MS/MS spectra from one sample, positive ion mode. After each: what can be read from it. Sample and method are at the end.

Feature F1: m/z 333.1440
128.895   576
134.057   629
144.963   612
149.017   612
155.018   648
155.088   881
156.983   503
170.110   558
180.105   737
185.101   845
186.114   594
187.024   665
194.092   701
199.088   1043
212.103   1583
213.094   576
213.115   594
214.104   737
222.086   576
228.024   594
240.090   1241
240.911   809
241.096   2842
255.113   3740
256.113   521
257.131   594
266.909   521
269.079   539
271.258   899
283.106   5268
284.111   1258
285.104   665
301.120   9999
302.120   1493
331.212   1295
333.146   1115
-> Ion formula C17H21N2O5+; adduct and structure open. This scan alone may not settle the call. Elutes at 3.4 min.

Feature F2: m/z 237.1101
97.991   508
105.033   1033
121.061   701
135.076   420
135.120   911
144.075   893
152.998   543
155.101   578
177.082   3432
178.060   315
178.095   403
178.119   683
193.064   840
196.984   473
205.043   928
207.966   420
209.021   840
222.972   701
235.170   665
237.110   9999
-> Best ion formula, uncertain: C11H18NaO4+. This scan alone may not settle the call. Elutes at 3.4 min.

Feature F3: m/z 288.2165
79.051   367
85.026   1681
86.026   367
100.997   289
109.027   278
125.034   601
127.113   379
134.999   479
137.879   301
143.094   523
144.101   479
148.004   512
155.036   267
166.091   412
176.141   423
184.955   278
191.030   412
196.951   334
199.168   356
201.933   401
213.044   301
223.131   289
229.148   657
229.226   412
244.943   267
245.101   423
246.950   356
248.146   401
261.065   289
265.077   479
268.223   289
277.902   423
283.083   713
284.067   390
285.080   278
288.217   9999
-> Best ion formula, uncertain: C15H30NO4+. Elutes at 3.7 min.

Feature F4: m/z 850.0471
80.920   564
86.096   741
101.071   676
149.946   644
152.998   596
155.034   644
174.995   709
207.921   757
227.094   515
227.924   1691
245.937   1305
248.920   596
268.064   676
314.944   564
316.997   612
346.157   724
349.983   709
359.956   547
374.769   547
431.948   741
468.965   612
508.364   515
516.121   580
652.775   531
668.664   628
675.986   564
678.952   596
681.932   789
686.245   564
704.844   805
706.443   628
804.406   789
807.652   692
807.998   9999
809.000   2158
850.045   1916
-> Losses from the precursor: C3H6 to 807.998. Low-mass fragments fit 101.071 C4H9N2O+, 86.096 C5H12N+. No formula scored well. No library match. Elutes at 3.7 min.

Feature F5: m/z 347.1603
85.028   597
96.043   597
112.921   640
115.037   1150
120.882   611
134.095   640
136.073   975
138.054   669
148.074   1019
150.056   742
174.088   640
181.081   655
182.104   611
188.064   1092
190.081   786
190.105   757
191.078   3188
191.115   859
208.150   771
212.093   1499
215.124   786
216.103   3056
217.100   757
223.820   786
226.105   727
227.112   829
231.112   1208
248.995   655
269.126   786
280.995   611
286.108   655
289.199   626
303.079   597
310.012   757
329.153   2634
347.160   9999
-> Best ion formula, uncertain: C18H23N2O5+. This scan alone may not settle the call. Elutes at 3.9 min.

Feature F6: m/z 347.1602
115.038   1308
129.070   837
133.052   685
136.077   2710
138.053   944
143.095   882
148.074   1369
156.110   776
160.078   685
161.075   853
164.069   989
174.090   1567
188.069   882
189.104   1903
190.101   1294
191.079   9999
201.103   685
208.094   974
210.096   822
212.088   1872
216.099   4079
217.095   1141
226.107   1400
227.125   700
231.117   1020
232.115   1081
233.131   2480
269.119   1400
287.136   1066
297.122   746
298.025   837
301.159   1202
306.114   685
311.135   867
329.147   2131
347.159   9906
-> Likely formula C18H22N2O5 ([M+H]+, ion C18H23N2O5+). Confidence 0.83. Elutes at 3.9 min.
Assigned peaks: m/z 115.038 C5H7O3+; m/z 129.070 C10H9+; m/z 164.069 C9H10NO2+; m/z 174.090 C11H12NO+; m/z 188.069 C11H10NO2+; m/z 208.094 C11H14NO3+; m/z 217.095 C12H13N2O2+; m/z 226.107 C11H16NO4+; m/z 227.125 C12H19O4+; m/z 287.136 C16H19N2O3+ (loss of C2H4O2); m/z 297.122 C17H17N2O3+ (loss of CH6O2); m/z 311.135 C18H19N2O3+ (loss of 2 H2O); m/z 329.147 C18H21N2O4+ (loss of H2O); m/z 347.159 C18H23N2O5+ precursor

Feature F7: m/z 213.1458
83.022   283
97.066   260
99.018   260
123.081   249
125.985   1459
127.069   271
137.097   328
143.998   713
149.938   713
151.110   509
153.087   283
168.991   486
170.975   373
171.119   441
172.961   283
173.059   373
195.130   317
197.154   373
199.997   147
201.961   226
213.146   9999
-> No formula scored well. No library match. Elutes at 4.0 min.

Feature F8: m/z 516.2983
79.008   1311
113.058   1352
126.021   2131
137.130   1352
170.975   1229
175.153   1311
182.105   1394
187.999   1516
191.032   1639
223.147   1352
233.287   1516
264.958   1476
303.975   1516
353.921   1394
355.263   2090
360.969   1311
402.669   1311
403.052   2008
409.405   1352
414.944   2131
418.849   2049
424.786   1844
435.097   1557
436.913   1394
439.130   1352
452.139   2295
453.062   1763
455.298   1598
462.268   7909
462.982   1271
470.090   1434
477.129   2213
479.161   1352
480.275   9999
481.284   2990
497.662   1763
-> Ion formula C26H46NO7S+; adduct and structure open. Some main peaks are unassigned, so the spectrum may be mixed. Elutes at 4.0 min.

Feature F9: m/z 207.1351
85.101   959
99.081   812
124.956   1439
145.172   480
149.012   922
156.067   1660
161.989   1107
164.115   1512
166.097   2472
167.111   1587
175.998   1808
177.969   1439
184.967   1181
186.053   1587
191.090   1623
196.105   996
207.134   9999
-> Low-mass fragments fit 99.081 C6H11O+, 85.101 C6H13+. No formula scored well. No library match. Elutes at 4.0 min.

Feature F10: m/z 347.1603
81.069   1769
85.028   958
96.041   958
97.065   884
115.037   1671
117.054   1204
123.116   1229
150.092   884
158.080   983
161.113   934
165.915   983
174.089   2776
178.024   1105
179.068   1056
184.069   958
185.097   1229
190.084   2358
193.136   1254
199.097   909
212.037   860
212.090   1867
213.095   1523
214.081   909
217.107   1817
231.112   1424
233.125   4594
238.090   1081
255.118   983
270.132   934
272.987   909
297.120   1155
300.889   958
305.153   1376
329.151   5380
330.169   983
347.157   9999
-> Best ion formula, uncertain: C18H23N2O5+. Elutes at 4.1 min.

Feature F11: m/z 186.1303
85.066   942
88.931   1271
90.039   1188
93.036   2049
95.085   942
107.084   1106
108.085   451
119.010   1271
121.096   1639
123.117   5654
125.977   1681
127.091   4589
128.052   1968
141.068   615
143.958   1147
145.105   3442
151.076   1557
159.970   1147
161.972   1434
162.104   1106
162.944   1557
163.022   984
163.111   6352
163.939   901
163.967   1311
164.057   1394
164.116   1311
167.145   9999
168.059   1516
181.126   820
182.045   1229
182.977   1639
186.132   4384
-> Low-mass fragments fit 123.117 C9H15+, 121.096 C4H13N2O2+, 95.085 C7H11+. No formula scored well. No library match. Elutes at 4.1 min.

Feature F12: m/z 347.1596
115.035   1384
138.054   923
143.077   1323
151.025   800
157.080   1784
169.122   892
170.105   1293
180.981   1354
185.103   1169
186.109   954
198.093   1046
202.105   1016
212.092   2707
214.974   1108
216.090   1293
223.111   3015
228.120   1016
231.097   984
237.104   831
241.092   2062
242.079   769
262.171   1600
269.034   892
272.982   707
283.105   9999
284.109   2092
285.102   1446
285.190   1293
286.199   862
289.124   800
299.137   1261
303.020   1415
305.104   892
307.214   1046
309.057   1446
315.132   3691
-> Best ion formula, uncertain: C18H23N2O5+. This scan alone may not settle the call. Confidence 0.78. Elutes at 4.2 min.
Assigned peaks: m/z 138.054 C7H8NO2+; m/z 169.122 C10H17O2+; m/z 202.105 C9H16NO4+; m/z 212.092 C13H12N2O+•; m/z 223.111 C16H15O+; m/z 231.097 C9H15N2O5+; m/z 241.092 C11H15NO5+•; m/z 242.079 C14H12NO3+; m/z 283.105 C16H15N2O3+ (loss of C2H8O2); m/z 299.137 C17H19N2O3+ (loss of CH4O2); m/z 315.132 C17H19N2O4+ (loss of CH4O)

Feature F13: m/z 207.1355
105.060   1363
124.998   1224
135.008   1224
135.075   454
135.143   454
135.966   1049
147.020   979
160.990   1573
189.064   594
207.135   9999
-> Best ion formula, uncertain: C11H20NaO2+. Another ion of the same compound would help confirm this. Elutes at 4.3 min.

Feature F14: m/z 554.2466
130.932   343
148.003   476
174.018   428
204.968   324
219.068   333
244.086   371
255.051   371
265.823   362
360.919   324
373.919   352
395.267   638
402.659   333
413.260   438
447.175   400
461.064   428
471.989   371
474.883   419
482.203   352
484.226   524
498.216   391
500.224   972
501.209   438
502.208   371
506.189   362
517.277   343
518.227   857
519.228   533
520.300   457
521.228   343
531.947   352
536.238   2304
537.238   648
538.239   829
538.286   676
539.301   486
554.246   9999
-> Formula candidates: C27H37N3NaO8+ (score 0.08, explains 61%). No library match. Elutes at 4.3 min.

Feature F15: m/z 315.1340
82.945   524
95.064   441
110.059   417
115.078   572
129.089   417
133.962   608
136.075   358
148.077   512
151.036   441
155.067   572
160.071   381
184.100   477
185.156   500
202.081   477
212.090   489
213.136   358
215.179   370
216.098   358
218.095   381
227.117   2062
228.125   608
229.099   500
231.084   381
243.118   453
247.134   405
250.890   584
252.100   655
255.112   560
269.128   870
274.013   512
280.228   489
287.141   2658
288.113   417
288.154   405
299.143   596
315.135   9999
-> Likely formula C17H18N2O4 ([M+H]+, ion C17H19N2O4+). Elutes at 4.4 min.

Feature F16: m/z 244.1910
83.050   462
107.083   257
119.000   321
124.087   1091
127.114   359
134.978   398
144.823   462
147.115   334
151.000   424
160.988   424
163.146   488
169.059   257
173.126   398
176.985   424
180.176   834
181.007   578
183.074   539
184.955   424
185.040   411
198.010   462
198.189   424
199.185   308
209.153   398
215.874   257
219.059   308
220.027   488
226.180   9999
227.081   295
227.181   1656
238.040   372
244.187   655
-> Likely formula C13H25NO3 ([M+H]+, ion C13H26NO3+). This scan alone may not settle the call. Confidence 0.78. Elutes at 4.4 min.
Assigned peaks: m/z 163.146 C12H19+ (loss of CH7NO3); m/z 226.180 C13H24NO2+ (loss of H2O); m/z 244.187 C13H26NO3+ precursor

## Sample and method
Acquired on: maXis 4G
Sample: run type: blank
Dataset: Nobel twin study blood plasma
MassIVE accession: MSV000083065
